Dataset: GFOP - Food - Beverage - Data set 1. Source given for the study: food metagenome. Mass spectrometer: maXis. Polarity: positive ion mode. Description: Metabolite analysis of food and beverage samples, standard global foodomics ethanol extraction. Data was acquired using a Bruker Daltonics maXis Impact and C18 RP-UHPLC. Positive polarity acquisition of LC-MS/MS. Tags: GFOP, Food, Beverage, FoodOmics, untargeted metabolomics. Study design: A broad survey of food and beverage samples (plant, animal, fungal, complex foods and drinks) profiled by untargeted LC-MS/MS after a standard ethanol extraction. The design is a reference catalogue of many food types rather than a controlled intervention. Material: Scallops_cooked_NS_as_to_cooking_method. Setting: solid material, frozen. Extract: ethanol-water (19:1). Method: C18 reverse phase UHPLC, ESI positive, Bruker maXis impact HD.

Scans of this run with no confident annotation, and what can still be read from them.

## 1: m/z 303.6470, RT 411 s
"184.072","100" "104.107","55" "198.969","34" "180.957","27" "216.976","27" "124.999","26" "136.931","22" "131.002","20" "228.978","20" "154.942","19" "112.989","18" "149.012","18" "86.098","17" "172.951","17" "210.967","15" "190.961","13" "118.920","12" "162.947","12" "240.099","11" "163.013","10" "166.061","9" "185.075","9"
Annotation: Unknown.

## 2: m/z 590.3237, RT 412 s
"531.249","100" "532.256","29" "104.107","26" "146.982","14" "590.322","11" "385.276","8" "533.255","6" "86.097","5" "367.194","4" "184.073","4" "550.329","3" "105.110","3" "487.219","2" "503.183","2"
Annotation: Tentatively the lipid LPC 22:6 (C30H50NO7P, [M+Na]+). Estimated probability 0.63.
Assigned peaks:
  590.322: C30H50NNaO7P+ precursor
  532.256: C27H42NaO7P+•
  531.249: C27H41NaO7P+ (C3H9N lost)
  146.982: C2H5NaO4P+
  104.107: C5H14NO+
  86.097: C5H12N+

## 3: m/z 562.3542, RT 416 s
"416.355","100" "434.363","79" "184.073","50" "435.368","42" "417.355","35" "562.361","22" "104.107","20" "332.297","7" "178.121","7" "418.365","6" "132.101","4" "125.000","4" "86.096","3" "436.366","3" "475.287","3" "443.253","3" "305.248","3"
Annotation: The ion is C28H53NO8P+. Likely class: Glycerophospholipids. This scan alone may not settle the call. Estimated probability 0.91.
Assigned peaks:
  434.363: C27H48NO3+
  418.365: C27H48NO2+
  417.355: C24H49O5+
  184.073: C5H15NO4P+
  104.107: C5H14NO+
